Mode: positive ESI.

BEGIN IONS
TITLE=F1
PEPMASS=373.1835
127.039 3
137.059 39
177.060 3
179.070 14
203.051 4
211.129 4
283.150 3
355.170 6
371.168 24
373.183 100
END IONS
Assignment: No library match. Formula candidates: C16H30NaO8+ (81% of fragment height); C22H29O3S+ (79% of fragment height). The first would be C16H30O8 as [M+Na]+. Assuming C16H30NaO8+: fragment formulas: 355.170 C16H28NaO7+, 283.150 C13H24NaO5+, 211.129 C10H20NaO3+, 203.051 C6H12NaO6+, 179.070 C10H11O3+, 137.059 C8H9O2+, 127.039 C6H7O3+. Losses from the precursor: H2O to 355.170, C6H10O5 to 211.129. Retention time: 179 s.

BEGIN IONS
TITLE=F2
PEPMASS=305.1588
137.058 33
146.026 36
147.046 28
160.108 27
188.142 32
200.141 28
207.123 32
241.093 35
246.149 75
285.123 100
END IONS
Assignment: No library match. No formula scored well. Retention time: 179 s.

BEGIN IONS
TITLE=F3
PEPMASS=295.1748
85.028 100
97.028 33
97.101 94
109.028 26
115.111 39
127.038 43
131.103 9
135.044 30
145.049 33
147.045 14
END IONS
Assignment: Ion C13H27O7+, likely [M+H]+ of C13H26O7; structure open. Class: Fatty Acyls. (p = 0.84). Retention time: 190 s.
Assigned peaks: 85.028 C4H5O2+; 97.028 C5H5O2+; 97.101 C7H13+; 109.028 C6H5O2+; 115.111 C7H15O+; 127.038 C6H7O3+; 135.044 C8H7O2+; 145.049 C6H9O4+

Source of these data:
Source given for the study: food metagenome
Instrument: maXis
Preparation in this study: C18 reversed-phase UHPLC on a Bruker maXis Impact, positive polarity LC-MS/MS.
Material: Raw Honey
Method: maXis Impact C18 RP-UHPLC positive mode
Setting: food
Dataset: GFOP CMI workshop test data
MassIVE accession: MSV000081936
